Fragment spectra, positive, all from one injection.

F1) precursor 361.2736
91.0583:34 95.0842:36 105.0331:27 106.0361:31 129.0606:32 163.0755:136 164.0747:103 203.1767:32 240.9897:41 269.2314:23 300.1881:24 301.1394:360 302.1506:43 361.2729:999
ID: Best ion formula, uncertain: C23H37O3+. A better scan would help confirm this. Retention time: 277 s.

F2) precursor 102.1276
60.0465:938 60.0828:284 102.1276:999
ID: Best ion formula, uncertain: C6H16N+. Retention time: 259 s.

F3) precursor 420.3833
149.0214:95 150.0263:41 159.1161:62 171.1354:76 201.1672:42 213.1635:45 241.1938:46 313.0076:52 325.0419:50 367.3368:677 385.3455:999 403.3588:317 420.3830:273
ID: [M+NH4]+ of C27H46O2; a weak lead is CC(C)CCCC(C)C1CCC2C3CC4OC45CC(O)CCC5(C)C3CCC12C or something close to it. Class: Steroids and steroid derivatives. Estimated probability 0.62. Retention time: 264 s.
Assigned peaks: 420.3830 C27H50NO2+ (precursor); 403.3588 C27H47O2+ (loss of NH3); 385.3455 C27H45O+ (loss of H2O + NH3); 367.3368 C27H43+ (loss of 2 H2O + NH3); 213.1635 C16H21+; 159.1161 C12H15+
Ranked candidates for C27H46O2 [M+NH4]+: 7alpha-Hydroxycholesterol, CC(C)CCCC(C)C1CCC2C3C(O)C=C4CC(O)CCC4(C)C3CCC12C 0.30; CC(C)CCCC(C)C1CCC2C3CC4OC45CC(O)CCC5(C)C3CCC12C 0.16; 5Alpha-Cholestan-3Beta-Ol-6-One, CC(C)CCCC(C)C1CCC2C3CC(=O)C4CC(O)CCC4(C)C3CCC12C 0.15; 4beta-hydroxy-cholesterol (LMST01010014), CC(C)CCCC(C)C1CCC2C3CC=C4C(O)C(O)CCC4(C)C3CCC12C 0.08; astropectenol D, CC(C)CCCC(C)C1CCC2C3=CCC4CC(O)CCC4(C)C3(O)CCC21C 0.03; none of these 0.28

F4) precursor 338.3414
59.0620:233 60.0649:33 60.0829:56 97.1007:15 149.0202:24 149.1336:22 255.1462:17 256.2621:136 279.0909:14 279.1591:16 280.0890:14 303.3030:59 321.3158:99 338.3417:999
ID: Ion formula C22H44NO+; adduct and structure open. Retention time: 227 s.

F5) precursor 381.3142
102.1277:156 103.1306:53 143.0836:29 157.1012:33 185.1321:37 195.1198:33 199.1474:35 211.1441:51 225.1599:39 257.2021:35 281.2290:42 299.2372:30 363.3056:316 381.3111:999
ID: Small ions: 157.1012 C12H13+, 102.1277 C6H16N+. Retention time: 269 s.

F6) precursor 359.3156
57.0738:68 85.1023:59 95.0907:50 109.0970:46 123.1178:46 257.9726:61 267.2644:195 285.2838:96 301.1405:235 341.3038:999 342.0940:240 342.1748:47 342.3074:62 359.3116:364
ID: Probably MG 18:0, C21H42O4, as [M+H]+. A better scan would help confirm this. Estimated probability 0.70. Retention time: 219 s.
Assigned peaks: 359.3116 C21H43O4+ (precursor); 341.3038 C21H41O3+ (loss of H2O)

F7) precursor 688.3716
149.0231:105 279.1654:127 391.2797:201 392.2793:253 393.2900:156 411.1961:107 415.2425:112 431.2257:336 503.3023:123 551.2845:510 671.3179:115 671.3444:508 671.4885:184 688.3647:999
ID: Neutral losses: NH3 to 671.3444. Formula candidates: C32H59NNaO11S+ 0.11. Retention time: 217 s.

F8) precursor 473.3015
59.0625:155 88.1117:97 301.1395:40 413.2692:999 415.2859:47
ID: Best ion formula, uncertain: C27H46KO4+. Another ion of the same compound would help confirm this. Retention time: 217 s.

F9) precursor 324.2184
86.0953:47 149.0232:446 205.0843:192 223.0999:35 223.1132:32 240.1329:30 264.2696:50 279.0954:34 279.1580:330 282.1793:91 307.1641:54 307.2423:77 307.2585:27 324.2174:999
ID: Best ion formula, uncertain: C18H30NO4+. A better scan would help confirm this. Estimated probability 0.88. Retention time: 272 s.
Assigned peaks: 324.2174 C18H30NO4+ (precursor); 279.1580 C16H23O4+ (loss of C2H7N); 149.0232 C8H5O3+

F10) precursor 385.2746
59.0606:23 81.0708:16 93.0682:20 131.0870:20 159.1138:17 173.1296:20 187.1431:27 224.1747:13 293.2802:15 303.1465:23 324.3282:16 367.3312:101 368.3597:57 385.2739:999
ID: Small ions: 59.0606 C2H7N2+. Retention time: 277 s.

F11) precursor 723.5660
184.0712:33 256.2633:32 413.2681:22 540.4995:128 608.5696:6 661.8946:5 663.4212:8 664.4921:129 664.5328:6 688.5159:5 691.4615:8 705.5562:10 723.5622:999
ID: Probably SM 33:0;O4, C38H79N2O8P, as [M+H]+. Estimated probability 0.72. Retention time: 232 s.
Assigned peaks: 723.5622 C38H80N2O8P+ (precursor); 705.5562 C38H78N2O7P+ (loss of H2O); 664.4921 C35H71NO8P+ (loss of C3H9N); 540.4995 C33H66NO4+; 413.2681 C19H42O7P+; 256.2633 C16H34NO+

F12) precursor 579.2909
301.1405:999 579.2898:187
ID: Best ion formula, uncertain: C32H44NaO8+. A better scan would help confirm this. Estimated probability 0.85. Retention time: 277 s.
Assigned peaks: 579.2898 C32H44NaO8+ (precursor); 301.1405 C16H22NaO4+

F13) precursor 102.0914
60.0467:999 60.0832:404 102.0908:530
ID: Best ion formula, uncertain: C5H12NO+. Retention time: 276 s.

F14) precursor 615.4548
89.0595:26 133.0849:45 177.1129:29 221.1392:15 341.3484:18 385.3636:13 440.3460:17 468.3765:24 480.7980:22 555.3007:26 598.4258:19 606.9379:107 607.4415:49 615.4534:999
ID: Neutral losses: NH3 to 598.4258. Small ions: 89.0595 C4H9O2+. Retention time: 213 s.

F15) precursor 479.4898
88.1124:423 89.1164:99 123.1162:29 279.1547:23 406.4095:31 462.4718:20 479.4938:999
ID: Small ions: 123.1162 C9H15+, 88.1124 C5H14N+. Retention time: 277 s.

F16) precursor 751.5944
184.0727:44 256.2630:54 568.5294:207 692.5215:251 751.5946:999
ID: A weak lead: SM 35:0;O4, C40H83N2O8P, [M+H]+. Estimated probability 0.57. Retention time: 275 s.
Assigned peaks: 751.5946 C40H84N2O8P+ (precursor); 692.5215 C37H75NO8P+ (loss of C3H9N); 568.5294 C35H70NO4+; 256.2630 C16H34NO+; 184.0727 C5H15NO4P+

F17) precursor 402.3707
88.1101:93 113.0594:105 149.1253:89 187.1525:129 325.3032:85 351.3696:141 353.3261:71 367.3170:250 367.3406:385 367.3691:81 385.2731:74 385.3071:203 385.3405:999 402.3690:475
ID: Ion formula C27H48NO+; adduct and structure open. A better scan would help confirm this. Retention time: 262 s.

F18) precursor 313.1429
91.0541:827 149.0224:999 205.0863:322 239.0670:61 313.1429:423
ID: Likely Benzyl butyl phthalate, CCCCOC(=O)c1ccccc1C(=O)OCc1ccccc1 or a close isomer (C19H20O4, [M+H]+). Estimated probability 0.81. Retention time: 260 s.
Assigned peaks: 313.1429 C19H21O4+ (precursor); 205.0863 C12H13O3+; 149.0224 C8H5O3+; 91.0541 C7H7+
Ranked candidates for C19H20O4 [M+H]+: Benzyl butyl phthalate, CCCCOC(=O)c1ccccc1C(=O)OCc1ccccc1 0.45; none of these 0.55

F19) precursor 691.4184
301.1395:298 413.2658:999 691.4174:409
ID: Best ion formula, uncertain: C40H60NaO8+. Estimated probability 0.84. Retention time: 217 s.
Assigned peaks: 691.4174 C40H60NaO8+ (precursor); 301.1395 C16H22NaO4+

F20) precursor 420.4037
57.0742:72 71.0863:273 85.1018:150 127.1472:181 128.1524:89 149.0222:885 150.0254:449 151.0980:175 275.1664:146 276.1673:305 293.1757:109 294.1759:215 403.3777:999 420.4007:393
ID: Ion C24H54NO4+, likely [M+NH4]+ of C24H50O4; structure open. Retention time: 282 s.

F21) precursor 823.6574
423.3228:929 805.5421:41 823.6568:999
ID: Best ion formula, uncertain: C54H88NaO4+. Class: Steroids and steroid derivatives. Estimated probability 0.79. Retention time: 226 s.

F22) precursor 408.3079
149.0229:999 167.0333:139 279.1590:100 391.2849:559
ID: Ion C24H42NO4+, likely [M+NH4]+ of C24H38O4; structure open. Class: Benzene and substituted derivatives. Estimated probability 0.87. Retention time: 261 s.
Assigned peaks: 391.2849 C24H39O4+ (loss of NH3); 279.1590 C16H23O4+; 167.0333 C8H7O4+; 149.0229 C8H5O3+
Ranked candidates for C24H38O4 [M+NH4]+: Bis(2-ethylhexyl) terephthalate, CCCCC(CC)COC(=O)c1ccc(C(=O)OCC(CC)CCCC)cc1 0.30; bis(2-ethylhexyl) benzene-1,3-dicarboxylate, CCCCC(CC)COC(=O)c1cccc(C(=O)OCC(CC)CCCC)c1 0.09; dioctyl benzene-1,4-dicarboxylate, CCCCCCCCOC(=O)c1ccc(C(=O)OCCCCCCCC)cc1 0.06; bis(6-methylheptyl) benzene-1,3-dicarboxylate, CC(C)CCCCCOC(=O)c1cccc(C(=O)OCCCCCC(C)C)c1 0.04; dioctyl benzene-1,3-dicarboxylate, CCCCCCCCOC(=O)c1cccc(C(=O)OCCCCCCCC)c1 0.04; none of these 0.47

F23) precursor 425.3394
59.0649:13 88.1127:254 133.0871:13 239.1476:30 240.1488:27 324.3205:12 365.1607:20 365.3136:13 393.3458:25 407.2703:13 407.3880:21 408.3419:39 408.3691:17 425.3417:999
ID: Small ions: 88.1127 C5H14N+. Formula candidates: C24H45N2O4+ 0.14. Retention time: 268 s.

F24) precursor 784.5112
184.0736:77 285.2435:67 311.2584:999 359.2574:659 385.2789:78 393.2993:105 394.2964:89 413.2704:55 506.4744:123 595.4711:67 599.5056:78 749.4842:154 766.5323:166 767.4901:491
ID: Best ion formula, uncertain: C42H75NO10P+. Retention time: 256 s.
Assigned peaks: 599.5056 C39H67O4+; 506.4744 C36H60N+; 394.2964 C23H40NO4+; 393.2993 C24H41O4+; 359.2574 C23H35O3+; 311.2584 C19H35O3+; 285.2435 C17H33O3+; 184.0736 C5H15NO4P+

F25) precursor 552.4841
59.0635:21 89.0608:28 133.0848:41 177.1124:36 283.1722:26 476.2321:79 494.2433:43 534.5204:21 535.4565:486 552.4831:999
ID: Ion C30H66NO7+, likely [M+NH4]+ of C30H62O7; structure open. A better scan would help confirm this. Estimated probability 0.88. Retention time: 265 s.
Assigned peaks: 552.4831 C30H66NO7+ (precursor); 535.4565 C30H63O7+ (loss of NH3)
Ranked candidates for C30H62O7 [M+NH4]+: CCCCCCCCCCCCCCCCCCOCCOCCOCCOCCOCCOCCO 0.44; none of these 0.56

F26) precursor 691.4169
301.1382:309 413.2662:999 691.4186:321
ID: Best ion formula, uncertain: C40H60NaO8+. A better scan would help confirm this. Estimated probability 0.85. Retention time: 263 s.

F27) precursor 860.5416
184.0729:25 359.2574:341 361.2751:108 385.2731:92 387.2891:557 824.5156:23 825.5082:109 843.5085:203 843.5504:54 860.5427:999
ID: Ion C48H79NO10P+, likely [M+NH4]+ of C48H75O10P; structure open. Class: Glycerophospholipids. Estimated probability 0.89. Retention time: 271 s.
Assigned peaks: 860.5427 C48H79NO10P+ (precursor); 825.5082 C48H74O9P+ (loss of H2O + NH3); 387.2891 C25H39O3+; 359.2574 C23H35O3+; 184.0729 C5H15NO4P+

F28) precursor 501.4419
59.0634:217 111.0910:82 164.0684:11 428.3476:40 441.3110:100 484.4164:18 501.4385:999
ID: Best ion formula, uncertain: C32H57N2O2+. Another ion of the same compound would help confirm this. Retention time: 282 s.

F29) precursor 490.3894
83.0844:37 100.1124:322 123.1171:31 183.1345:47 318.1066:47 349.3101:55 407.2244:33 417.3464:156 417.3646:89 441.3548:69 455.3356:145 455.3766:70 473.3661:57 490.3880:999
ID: Best ion formula, uncertain: C30H52NO4+. Retention time: 232 s.

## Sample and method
Organism or sample type: Mus musculus
Sample: genotype: wild type; treatment: adipocyte conditioned medium, BSA; method: QTOF positive mode; material: macrophages
Study: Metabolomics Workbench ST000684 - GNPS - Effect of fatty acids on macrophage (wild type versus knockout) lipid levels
